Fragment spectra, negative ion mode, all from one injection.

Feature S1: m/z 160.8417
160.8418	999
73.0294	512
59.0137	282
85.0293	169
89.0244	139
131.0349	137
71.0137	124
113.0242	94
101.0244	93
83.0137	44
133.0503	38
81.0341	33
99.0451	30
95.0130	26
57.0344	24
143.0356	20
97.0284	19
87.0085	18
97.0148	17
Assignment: No confident formula. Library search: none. The spectrum may be mixed. Elutes at 196 s. CE 30.

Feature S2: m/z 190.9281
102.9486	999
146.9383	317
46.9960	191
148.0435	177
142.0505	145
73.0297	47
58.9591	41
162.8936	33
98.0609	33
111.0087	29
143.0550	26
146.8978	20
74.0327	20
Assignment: Reads as inorganic or metal-containing ion. Confidence 0.80. Elutes at 197 s. CE 30.

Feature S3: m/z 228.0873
74.0246	999	C2H4NO2-
185.1009	288
75.0279	212
167.0901	57
211.0800	50
149.0440	49
184.0980	46	C9H14NO3- (loss of CO2)
110.0696	44
75.0223	35
72.0454	33
109.0656	31
123.1012	25
79.9578	24
150.0561	24
Assignment: A weak lead: FA 8:2;O2 amide of glycine, C10H15NO5, [M-H]-. Confidence 0.51. Elutes at 198 s. CE 30.

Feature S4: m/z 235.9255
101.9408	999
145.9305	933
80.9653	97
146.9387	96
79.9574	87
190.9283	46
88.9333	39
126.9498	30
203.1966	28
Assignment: Reads as inorganic or metal-containing ion. Confidence 0.80. Elutes at 198 s. CE 30.

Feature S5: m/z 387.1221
261.1605	999	C15H21N2O2-
136.0767	208	C8H10NO-
387.1213	136	C16H23N2O7S- (precursor)
331.1395	123
80.9649	120	HO3S-
305.1503	53	C16H21N2O4- (loss of H2O3S)
203.0825	40
128.0356	35
262.1630	31
202.0835	26
287.1502	25
130.0874	24
370.9359	22
297.1765	20
Assignment: Tentative composition C16H23N2O7S-. Confidence 0.71. Elutes at 198 s. CE 30.

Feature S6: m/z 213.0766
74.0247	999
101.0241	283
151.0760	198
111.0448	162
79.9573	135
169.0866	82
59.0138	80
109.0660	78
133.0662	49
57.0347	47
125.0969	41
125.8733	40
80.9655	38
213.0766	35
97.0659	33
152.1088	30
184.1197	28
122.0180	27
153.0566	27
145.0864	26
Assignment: C10H13O5-; most likely C10H14O5 as [M-H]-. No structure assigned. Much of the strong signal is not assigned to this ion. Elutes at 199 s. CE 30.

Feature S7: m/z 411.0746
411.0741	999	C18H19O9S- (precursor)
331.1171	218	C18H19O6- (loss of SO3)
301.1066	31	C17H17O5-
80.9650	31	HO3S-
331.0676	20
347.1101	18
124.0070	13
145.9908	11
373.8685	11
114.0555	11
281.3365	11
Assignment: C18H19O9S-; most likely C18H20O9S as [M-H]-. No structure assigned. Confidence 0.78. Elutes at 200 s. CE 30.

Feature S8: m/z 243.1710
243.1709	999	C12H23N2O3- (precursor)
199.1813	311	C11H23N2O- (loss of CO2)
130.0871	190	C6H12NO2-
124.0071	143
125.0100	39
80.9652	29
126.0032	26
79.9575	19
112.0040	16	C4H2NO3-
82.0662	12
85.0291	11
59.9306	9
Assignment: Tentatively Leucylleucine, CC(C)CC(N)C(=O)NC(CC(C)C)C(=O)O or a related isomer (C12H24N2O3, [M-H]-). Class: Carboxylic acids and derivatives. Confidence 0.64. Elutes at 200 s. CE 30.
Possible structures for C12H24N2O3 [M-H]- (probability): 0.16 Leucylleucine, CC(C)CC(N)C(=O)NC(CC(C)C)C(=O)O; 0.07 H-Leu-Ile-OH, CCC(C)C(NC(=O)C(N)CC(C)C)C(=O)O; 0.04 H-Ile-Leu-OH, CCC(C)C(N)C(=O)NC(CC(C)C)C(=O)O; 0.04 Isoleucylisoleucine, CCC(C)C(N)C(=O)NC(C(=O)O)C(C)CC; 0.69 other

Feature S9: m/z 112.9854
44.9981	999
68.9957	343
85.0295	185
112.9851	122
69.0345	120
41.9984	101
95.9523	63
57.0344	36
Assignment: C2F3O2-; most likely C2HF3O2 as [M-H]-. No structure assigned. Much of the strong signal is not assigned to this ion. Elutes at 200 s. CE 30.

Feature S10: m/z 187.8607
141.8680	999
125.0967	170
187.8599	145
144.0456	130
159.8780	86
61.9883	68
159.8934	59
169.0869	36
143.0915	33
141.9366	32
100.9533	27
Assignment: Reads as inorganic or metal-containing ion. Confidence 0.80. Elutes at 200 s. CE 30.

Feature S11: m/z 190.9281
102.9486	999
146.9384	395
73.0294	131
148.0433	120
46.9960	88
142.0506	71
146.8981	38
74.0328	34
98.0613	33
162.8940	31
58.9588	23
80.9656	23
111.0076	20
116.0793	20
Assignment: Reads as inorganic or metal-containing ion. Confidence 0.80. Elutes at 201 s. CE 30.

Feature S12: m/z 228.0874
74.0246	999	C2H4NO2-
109.0657	361	C7H9O-
228.0873	306	C10H14NO5- (precursor)
153.0555	181	C8H9O3- (loss of C2H5NO2)
76.0226	29
166.0870	22
210.0763	22
Assignment: A weak lead: FA 8:2;O2 amide of glycine, C10H15NO5, [M-H]-. Confidence 0.57. Elutes at 202 s. CE 30.

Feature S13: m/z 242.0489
206.0456	999	C10H8NO4- (loss of H4S)
242.0493	407	C10H12NO4S- (precursor)
162.0558	351	C9H8NO2- (loss of CH4O2S)
124.0072	205	C2H6NO3S-
163.0403	64	C9H7O3- (loss of CH5NOS)
162.0199	43
Assignment: Tentatively phenylacetyltaurine, O=C(Cc1ccccc1)NCCS(=O)(=O)O (C10H13NO4S, [M-H]-). Class: Benzene and substituted derivatives. Confidence 0.65. The spectrum may be mixed. Elutes at 202 s. CE 30.
Possible structures for C10H13NO4S [M-H]- (probability): 0.65 phenylacetyltaurine, O=C(Cc1ccccc1)NCCS(=O)(=O)O; 0.35 other

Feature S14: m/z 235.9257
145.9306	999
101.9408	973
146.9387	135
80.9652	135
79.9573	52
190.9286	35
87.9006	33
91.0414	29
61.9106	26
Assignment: Reads as inorganic or metal-containing ion. Confidence 0.80. Elutes at 202 s. CE 30.

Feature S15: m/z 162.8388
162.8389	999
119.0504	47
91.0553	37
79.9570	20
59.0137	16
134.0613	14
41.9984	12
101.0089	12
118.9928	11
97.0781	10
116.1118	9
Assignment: No confident formula. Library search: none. Elutes at 203 s. CE 30.

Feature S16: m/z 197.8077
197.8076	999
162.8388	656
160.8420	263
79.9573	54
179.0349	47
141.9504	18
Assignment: Reads as inorganic or metal-containing ion. A better scan would help confirm this. Confidence 0.78. Elutes at 204 s. CE 30.

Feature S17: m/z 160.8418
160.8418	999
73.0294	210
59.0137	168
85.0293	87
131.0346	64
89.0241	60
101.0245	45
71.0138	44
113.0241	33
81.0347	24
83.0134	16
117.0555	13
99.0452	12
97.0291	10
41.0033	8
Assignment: No confident formula. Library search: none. The spectrum may be mixed. Elutes at 204 s. CE 30.

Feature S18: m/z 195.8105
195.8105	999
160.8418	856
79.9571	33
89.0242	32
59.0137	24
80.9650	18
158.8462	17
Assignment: Reads as inorganic or metal-containing ion. A better scan would help confirm this. Confidence 0.78. Elutes at 204 s. CE 30.

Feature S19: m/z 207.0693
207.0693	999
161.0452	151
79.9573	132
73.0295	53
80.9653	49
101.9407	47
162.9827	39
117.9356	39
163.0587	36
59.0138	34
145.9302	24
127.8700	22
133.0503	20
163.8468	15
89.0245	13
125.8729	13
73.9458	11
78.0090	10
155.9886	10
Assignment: C8H15O4S-; most likely C8H16O4S as [M-H]-. No structure assigned. The spectrum may be mixed. Elutes at 204 s. CE 30.

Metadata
Organism: Mus musculus
MS platform: Thermo Orbitrap Exploris 120
Time: 8 weeks
Treatment: saline control (gavage)
Strain: C57BL/6J
Dose: 0 mg/kg
Extract: 80% methanol-water
Material: ileal contents
Study: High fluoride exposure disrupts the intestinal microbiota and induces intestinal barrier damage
